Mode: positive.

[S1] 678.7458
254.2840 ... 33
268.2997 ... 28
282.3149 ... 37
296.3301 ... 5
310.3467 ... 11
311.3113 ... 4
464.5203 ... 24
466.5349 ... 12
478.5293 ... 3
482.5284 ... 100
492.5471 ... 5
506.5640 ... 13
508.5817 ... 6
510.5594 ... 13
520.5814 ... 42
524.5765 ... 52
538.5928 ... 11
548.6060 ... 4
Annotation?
No formula scored well. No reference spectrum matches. RT = 667 s

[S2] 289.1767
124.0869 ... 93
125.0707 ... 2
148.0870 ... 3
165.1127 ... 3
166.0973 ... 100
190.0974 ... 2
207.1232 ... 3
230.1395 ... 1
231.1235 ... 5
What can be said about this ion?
Low-mass fragments fit 166.0973 C8H12N3O+, 124.0869 C6H10N3+. No formula scored well. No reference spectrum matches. RT = 692 s

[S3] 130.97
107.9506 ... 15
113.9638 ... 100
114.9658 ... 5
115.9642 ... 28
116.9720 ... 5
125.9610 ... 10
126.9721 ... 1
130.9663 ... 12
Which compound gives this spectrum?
Likely inorganic or metal-containing ion. Confidence 0.80. RT = 697 s

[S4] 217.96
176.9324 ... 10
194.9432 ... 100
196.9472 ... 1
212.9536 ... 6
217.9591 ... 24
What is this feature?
Likely inorganic or metal-containing ion. Confidence 0.80. RT = 714 s

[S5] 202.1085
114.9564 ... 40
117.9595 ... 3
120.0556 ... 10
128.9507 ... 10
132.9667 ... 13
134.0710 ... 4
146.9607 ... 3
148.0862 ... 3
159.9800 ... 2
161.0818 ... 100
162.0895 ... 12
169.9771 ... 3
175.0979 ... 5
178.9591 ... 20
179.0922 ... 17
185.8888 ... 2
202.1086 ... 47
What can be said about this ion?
Low-mass fragments fit 161.0818 C8H9N4+, 120.0556 C6H6N3+. No formula scored well. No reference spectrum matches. RT = 679 s

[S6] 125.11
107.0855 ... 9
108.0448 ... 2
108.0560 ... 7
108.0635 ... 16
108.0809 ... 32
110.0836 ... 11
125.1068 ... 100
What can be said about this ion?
No formula scored well. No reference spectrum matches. RT = 659 s

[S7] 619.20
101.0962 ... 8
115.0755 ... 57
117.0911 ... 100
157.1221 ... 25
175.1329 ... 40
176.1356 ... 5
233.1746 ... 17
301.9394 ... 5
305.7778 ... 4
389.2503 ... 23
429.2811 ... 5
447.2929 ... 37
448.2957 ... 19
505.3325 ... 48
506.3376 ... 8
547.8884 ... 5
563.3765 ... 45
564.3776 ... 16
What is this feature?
Low-mass fragments fit 157.1221 C9H17O2+, 117.0911 C6H13O2+, 115.0755 C6H11O2+, 101.0962 C6H13O+. No formula scored well. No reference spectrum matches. RT = 615 s

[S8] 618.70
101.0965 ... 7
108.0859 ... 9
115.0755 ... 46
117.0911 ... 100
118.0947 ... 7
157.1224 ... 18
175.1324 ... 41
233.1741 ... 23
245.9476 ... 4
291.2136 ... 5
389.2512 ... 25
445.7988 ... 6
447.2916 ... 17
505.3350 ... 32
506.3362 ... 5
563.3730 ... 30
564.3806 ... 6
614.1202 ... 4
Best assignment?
Low-mass fragments fit 157.1224 C9H17O2+, 117.0911 C6H13O2+, 115.0755 C6H11O2+, 101.0965 C6H13O+. No formula scored well. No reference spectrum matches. RT = 619 s

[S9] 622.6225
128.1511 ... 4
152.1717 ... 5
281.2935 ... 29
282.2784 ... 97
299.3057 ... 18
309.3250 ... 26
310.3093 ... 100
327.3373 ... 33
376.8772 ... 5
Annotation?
No formula scored well. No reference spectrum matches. RT = 600 s

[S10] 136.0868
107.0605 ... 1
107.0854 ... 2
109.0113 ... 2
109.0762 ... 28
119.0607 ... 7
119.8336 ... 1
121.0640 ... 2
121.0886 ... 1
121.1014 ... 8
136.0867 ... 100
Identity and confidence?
Low-mass fragments fit 119.0607 C7H7N2+, 109.0762 C6H9N2+, 107.0854 C8H11+, 107.0605 C6H7N2+. No formula scored well. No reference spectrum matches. RT = 585 s

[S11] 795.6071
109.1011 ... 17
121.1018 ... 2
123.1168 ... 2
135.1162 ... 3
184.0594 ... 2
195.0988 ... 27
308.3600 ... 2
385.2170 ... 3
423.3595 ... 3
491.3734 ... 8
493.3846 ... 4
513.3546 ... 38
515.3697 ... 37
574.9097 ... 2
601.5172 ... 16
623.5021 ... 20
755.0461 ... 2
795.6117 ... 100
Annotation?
Low-mass fragments fit 135.1162 C10H15+, 123.1168 C9H15+, 109.1011 C8H13+. No formula scored well. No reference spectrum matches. RT = 572 s

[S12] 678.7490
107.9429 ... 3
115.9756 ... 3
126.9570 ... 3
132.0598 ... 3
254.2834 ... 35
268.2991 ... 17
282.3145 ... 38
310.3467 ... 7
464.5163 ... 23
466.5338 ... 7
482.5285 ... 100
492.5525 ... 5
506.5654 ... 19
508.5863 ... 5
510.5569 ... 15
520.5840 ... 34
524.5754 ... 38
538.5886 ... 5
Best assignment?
No formula scored well. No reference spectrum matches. RT = 578 s

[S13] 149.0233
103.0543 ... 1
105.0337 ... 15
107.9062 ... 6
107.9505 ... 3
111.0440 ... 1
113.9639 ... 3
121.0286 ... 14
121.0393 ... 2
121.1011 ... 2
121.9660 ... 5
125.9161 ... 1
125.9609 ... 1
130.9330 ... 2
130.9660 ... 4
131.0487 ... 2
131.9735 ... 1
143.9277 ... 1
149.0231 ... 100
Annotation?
No formula scored well. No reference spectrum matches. RT = 694 s

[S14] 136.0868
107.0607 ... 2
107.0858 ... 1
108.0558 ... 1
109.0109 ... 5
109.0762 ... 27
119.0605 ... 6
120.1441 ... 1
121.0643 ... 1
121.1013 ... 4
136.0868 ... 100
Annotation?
Low-mass fragments fit 119.0605 C7H7N2+, 109.0762 C6H9N2+, 107.0607 C6H7N2+. No formula scored well. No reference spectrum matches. RT = 661 s

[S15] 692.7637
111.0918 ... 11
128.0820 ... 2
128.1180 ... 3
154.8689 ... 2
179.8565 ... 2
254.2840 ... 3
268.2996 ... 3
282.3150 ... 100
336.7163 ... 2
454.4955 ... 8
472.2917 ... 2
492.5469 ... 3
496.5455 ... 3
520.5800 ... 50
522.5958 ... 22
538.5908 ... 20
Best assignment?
Likely inorganic or metal-containing ion. Confidence 0.80. RT = 605 s

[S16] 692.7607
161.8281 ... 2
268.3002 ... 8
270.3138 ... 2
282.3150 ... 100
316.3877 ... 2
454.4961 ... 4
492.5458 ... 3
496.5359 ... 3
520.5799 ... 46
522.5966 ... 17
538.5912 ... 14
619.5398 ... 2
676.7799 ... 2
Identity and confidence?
Likely inorganic or metal-containing ion. Confidence 0.80. RT = 635 s

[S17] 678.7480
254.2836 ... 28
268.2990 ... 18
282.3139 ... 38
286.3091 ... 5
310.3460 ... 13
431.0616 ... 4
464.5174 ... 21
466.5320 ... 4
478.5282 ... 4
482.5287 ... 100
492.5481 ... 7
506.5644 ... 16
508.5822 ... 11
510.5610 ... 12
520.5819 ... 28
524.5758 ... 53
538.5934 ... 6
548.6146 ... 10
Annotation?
No formula scored well. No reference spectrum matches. RT = 633 s

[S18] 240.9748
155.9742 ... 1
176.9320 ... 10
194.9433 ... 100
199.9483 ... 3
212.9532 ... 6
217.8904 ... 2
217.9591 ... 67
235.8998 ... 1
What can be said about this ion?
Likely inorganic or metal-containing ion. Confidence 0.80. RT = 706 s

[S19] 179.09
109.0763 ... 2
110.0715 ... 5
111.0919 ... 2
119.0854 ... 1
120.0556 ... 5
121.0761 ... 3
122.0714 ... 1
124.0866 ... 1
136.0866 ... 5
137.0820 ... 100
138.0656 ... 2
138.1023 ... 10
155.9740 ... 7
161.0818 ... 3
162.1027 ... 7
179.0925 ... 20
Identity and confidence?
Low-mass fragments fit 137.0820 C6H9N4+. No formula scored well. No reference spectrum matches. RT = 689 s

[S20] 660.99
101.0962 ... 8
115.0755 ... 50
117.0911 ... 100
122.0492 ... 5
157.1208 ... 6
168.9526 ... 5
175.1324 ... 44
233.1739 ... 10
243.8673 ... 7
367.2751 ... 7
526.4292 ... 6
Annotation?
Low-mass fragments fit 117.0911 C6H13O2+, 115.0755 C6H11O2+, 101.0962 C6H13O+. No formula scored well. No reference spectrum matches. RT = 676 s

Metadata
Organisms in the study include: Homo sapiens, Felis catus
Acquired on: qExactive
Preparation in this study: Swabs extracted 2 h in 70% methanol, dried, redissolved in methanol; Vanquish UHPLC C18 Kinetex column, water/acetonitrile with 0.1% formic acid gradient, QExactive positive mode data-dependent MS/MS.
Extract: 70% methanol swab extract
Method: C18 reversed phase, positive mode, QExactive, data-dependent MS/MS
Project: Fermentation Festival Samples GNPS
Repository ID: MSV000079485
